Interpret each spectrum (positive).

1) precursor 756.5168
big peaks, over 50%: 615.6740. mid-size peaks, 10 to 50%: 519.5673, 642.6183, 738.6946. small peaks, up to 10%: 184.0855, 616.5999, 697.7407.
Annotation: Composition C41H75NO9P+; not identified further. This scan alone may not settle the call. Some main peaks are unassigned, so the spectrum may be mixed. Elutes at 2434 s.

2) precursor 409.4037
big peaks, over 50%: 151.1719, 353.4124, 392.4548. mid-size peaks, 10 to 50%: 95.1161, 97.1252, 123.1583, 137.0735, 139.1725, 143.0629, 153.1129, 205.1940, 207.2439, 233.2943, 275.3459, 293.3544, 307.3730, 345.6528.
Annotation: Composition C27H53O2+; not identified further. This scan alone may not settle the call. Elutes at 2436 s.

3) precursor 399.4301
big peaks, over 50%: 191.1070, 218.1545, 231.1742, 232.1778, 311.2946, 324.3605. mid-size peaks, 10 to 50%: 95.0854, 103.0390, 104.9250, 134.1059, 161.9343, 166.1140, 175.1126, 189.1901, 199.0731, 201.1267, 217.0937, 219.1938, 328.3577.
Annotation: Low-mass fragments fit 103.0390 C4H7O3+, 95.0854 C7H11+. Elutes at 2438 s.

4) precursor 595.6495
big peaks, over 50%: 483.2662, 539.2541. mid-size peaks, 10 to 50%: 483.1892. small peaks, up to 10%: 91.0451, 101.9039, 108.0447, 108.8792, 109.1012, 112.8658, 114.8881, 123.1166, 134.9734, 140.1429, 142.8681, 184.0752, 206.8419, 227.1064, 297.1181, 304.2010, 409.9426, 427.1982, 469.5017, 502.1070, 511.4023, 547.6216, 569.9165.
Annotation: Low-mass fragments fit 140.1429 C9H18N+, 123.1166 C9H15+, 109.1012 C8H13+. Elutes at 2442 s.

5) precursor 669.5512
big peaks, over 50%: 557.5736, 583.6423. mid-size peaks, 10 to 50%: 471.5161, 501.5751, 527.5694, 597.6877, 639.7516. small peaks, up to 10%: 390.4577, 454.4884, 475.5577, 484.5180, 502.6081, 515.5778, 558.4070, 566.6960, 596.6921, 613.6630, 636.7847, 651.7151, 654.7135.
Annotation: Reads as inorganic or metal-containing ion. This scan alone may not settle the call. Estimated probability 0.67. Elutes at 2447 s.

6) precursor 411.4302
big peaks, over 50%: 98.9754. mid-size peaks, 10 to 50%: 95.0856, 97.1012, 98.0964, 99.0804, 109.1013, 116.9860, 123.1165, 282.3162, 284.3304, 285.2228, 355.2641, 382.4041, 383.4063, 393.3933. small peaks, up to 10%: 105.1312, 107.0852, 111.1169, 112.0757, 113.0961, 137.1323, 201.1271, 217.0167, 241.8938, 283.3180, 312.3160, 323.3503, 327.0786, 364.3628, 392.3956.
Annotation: Low-mass fragments fit 137.1323 C10H17+, 123.1165 C9H15+, 111.1169 C8H15+, 109.1013 C8H13+, 98.0964 C6H12N+, 97.1012 C7H13+, 95.0856 C7H11+. Elutes at 2447 s.

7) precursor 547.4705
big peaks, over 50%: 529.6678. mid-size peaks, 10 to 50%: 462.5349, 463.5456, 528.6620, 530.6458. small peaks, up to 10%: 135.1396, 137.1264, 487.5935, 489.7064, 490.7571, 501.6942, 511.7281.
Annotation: Composition C35H63O4+; not identified further. This scan alone may not settle the call. Some main peaks are unassigned, so the spectrum may be mixed. Elutes at 2456 s.

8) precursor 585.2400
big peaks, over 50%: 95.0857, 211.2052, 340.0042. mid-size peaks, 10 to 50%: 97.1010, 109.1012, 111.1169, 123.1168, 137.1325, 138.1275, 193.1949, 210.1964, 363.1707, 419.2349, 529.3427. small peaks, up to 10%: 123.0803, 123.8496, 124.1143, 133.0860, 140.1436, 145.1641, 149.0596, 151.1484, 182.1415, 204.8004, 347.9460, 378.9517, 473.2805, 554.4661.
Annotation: Low-mass fragments fit 151.1484 C11H19+, 140.1436 C9H18N+, 138.1275 C9H16N+, 137.1325 C10H17+, 123.1168 C9H15+, 111.1169 C8H15+, 109.1012 C8H13+, 97.1010 C7H13+, 95.0857 C7H11+. Elutes at 2464 s.

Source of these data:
Organism: Homo sapiens
Mass spectrometer: LTQ Orbitrap Velos
Study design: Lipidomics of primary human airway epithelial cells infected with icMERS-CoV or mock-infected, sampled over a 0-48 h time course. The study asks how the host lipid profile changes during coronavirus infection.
Sample: time: 36 h; treatment: mock infection; method: lipidomics LC-MS/MS positive mode, HSS T3 column, LTQ Orbitrap Velos; material: primary human airway epithelial cells
Project: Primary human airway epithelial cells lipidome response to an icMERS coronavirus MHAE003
